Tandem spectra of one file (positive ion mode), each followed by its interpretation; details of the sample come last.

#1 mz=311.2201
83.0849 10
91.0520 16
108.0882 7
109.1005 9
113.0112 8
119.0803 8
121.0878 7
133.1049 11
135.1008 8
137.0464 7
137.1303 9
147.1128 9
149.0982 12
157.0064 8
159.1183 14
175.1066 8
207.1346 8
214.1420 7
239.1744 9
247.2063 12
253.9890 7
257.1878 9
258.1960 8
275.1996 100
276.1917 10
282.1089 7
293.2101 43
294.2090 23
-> Ion formula probably C18H31O4+. Confidence 0.83. RT = 251 s.
Annotated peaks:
- m/z 293.2101 C18H29O3+
- m/z 275.1996 C18H27O2+
- m/z 257.1878 C18H25O+
- m/z 247.2063 C17H27O+
- m/z 137.1303 C10H17+
- m/z 135.1008 C6H15O3+
- m/z 109.1005 C8H13+
- m/z 83.0849 C6H11+

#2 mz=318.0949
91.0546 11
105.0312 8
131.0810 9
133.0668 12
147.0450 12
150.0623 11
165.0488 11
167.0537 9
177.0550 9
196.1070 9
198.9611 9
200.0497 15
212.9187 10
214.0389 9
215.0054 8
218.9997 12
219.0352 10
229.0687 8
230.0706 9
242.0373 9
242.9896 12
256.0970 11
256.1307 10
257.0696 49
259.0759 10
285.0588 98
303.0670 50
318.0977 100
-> Composition C16H16NO6+; not identified further. A better scan would help confirm this. RT = 266 s

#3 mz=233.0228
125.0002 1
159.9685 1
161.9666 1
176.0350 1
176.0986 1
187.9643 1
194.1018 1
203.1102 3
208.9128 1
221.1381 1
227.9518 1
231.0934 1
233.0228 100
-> Ion formula probably C9H11Cl2N2O+. RT = 269 s

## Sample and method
Source: Citrus sinensis
Instrument: maXis 4G
Preparation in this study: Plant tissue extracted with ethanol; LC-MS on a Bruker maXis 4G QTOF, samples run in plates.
Hlb disease rating: 3
Material: Roots
Genotype: rootstock: Swingle
Strain: Valencia
Study: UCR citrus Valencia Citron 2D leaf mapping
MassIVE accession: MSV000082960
